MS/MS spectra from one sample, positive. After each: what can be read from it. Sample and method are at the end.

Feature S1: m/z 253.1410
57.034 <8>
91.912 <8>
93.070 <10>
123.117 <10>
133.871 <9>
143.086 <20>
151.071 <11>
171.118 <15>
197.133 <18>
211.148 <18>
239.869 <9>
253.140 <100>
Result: Tentative composition C12H22NaO4+. A better scan would help confirm this. Elutes at 266 s.

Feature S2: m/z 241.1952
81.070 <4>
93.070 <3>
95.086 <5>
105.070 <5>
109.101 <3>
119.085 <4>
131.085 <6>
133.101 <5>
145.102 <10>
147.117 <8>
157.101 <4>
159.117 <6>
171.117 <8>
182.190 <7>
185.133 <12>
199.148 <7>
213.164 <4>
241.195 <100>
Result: Ion C18H25+, likely [M+H-2H2O]+ of C18H28O2; structure open. (p = 0.81). Elutes at 256 s.
Ranked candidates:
- 19 norandrosterone, CC12CCC3C4CCC(O)CC4CCC3C1CCC2=O as [M+H-2H2O]+ 0.26
- CC1=C2CCC3C4=C(CCC3C2CC1)CC(O)CC4 as [M+H-H2O]+ 0.08
- CC12CCC3C4=C(CCCC4)CCC3C1CCC2=O as [M+H-H2O]+ 0.03
- not listed 0.63
Peaks:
- m/z 241.195 precursor
- m/z 213.164 C16H21+
- m/z 199.148 C15H19+
- m/z 185.133 C14H17+
- m/z 171.117 C13H15+
- m/z 159.117 C12H15+
- m/z 157.101 C12H13+
- m/z 147.117 C11H15+
- m/z 145.102 C11H13+
- m/z 133.101 C10H13+
- m/z 131.085 C10H11+
- m/z 119.085 C9H11+
- m/z 109.101 C8H13+
- m/z 105.070 C8H9+
- m/z 95.086 C7H11+
- m/z 93.070 C7H9+
- m/z 81.070 C6H9+

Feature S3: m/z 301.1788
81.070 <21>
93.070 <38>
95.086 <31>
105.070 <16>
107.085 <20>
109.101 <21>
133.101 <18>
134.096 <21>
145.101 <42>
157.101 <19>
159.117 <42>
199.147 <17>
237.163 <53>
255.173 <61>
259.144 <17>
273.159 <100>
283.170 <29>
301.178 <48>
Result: Tentative composition C19H25O3+. (p = 0.78). Elutes at 265 s.
Peaks:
- m/z 301.178 precursor
- m/z 283.170 C19H23O2+
- m/z 255.173 C18H23O+
- m/z 237.163 C18H21+
- m/z 199.147 C15H19+
- m/z 159.117 C12H15+
- m/z 157.101 C12H13+
- m/z 145.101 C11H13+
- m/z 133.101 C10H13+
- m/z 109.101 C8H13+
- m/z 107.085 C8H11+
- m/z 105.070 C8H9+
- m/z 95.086 C7H11+
- m/z 93.070 C7H9+
- m/z 81.070 C6H9+

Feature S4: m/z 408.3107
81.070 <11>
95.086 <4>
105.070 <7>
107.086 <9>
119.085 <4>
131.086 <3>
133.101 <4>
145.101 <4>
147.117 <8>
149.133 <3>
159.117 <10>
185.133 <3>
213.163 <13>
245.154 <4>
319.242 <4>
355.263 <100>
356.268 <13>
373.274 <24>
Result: Tentatively 7alpha-hydroxy-3-oxo-5beta-cholan-24-oate, CC(CCC(=O)O)C1CCC2C3C(O)CC4CC(=O)CCC4(C)C3CCC12C or a related isomer (C24H38O4, [M+NH4]+). Likely class: Steroids and steroid derivatives. (p = 0.68). Elutes at 255 s.
Ranked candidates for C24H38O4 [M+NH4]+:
- Apocholic acid, CC(CCC(=O)O)C1CCC2=C3CCC4CC(O)CCC4(C)C3CC(O)C21C 0.30
- 7alpha-hydroxy-3-oxo-5beta-cholan-24-oate, CC(CCC(=O)O)C1CCC2C3C(O)CC4CC(=O)CCC4(C)C3CCC12C 0.12
- not listed 0.58
Peaks:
- m/z 373.274 C24H37O3+
- m/z 355.263 C24H35O2+
- m/z 159.117 C12H15+
- m/z 147.117 C11H15+
- m/z 145.101 C11H13+
- m/z 133.101 C10H13+
- m/z 119.085 C9H11+
- m/z 107.086 C8H11+
- m/z 105.070 C8H9+
- m/z 95.086 C7H11+
- m/z 81.070 C6H9+

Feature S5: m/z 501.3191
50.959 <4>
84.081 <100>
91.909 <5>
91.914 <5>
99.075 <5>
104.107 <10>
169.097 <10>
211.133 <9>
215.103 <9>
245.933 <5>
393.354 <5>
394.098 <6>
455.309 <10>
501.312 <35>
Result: Small ions: 169.097 C8H13N2O2+, 104.107 C5H14NO+, 84.081 C5H10N+. Elutes at 248 s.

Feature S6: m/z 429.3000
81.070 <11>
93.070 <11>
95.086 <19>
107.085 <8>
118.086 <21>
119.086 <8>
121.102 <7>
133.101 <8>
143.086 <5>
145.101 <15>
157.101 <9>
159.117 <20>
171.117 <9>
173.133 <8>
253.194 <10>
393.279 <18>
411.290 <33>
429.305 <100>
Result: Precursor loses H2O to 411.290, 2 H2O to 393.279. Small ions: 173.133 C13H17+, 171.117 C13H15+, 159.117 C12H15+, 157.101 C12H13+, 145.101 C11H13+, 143.086 C11H11+, 133.101 C10H13+, 121.102 C9H13+, 119.086 C9H11+, 118.086 C5H12NO2+, 107.085 C8H11+, 95.086 C7H11+, 93.070 C7H9+, 81.070 C6H9+. Elutes at 258 s.

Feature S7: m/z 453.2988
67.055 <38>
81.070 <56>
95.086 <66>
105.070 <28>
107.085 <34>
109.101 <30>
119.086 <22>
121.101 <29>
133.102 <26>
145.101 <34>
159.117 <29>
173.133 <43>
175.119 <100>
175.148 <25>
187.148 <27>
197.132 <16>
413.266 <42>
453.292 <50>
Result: Small ions: 173.133 C13H17+, 159.117 C12H15+, 145.101 C11H13+, 133.102 C10H13+, 121.101 C9H13+, 119.086 C9H11+, 109.101 C8H13+, 107.085 C8H11+, 105.070 C8H9+, 95.086 C7H11+, 81.070 C6H9+, 67.055 C5H7+. Elutes at 264 s.

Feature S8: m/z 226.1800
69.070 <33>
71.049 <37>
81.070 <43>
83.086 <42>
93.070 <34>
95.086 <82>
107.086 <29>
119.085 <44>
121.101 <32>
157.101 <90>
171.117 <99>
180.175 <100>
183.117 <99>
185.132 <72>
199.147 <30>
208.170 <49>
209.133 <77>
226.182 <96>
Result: Precursor loses H2O to 208.170, CH2O2 to 180.175. Small ions: 121.101 C9H13+, 107.086 C8H11+, 95.086 C7H11+, 93.070 C7H9+, 83.086 C6H11+, 81.070 C6H9+, 71.049 C4H7O+, 69.070 C5H9+. Elutes at 260 s.

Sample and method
Sample origin: Mus musculus
Mass spectrometer: Q Exactive
Material: feces
Latitude and longitude as deposited: 40.10 N, 107.25 W
Method: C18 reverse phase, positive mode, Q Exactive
Strain: C57BL/6N
Setting: normal light:dark cycle
Treatment: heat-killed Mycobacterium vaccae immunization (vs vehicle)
Time: day 62
Social defeat: SD
Project: ONR Primary - Stool
Repository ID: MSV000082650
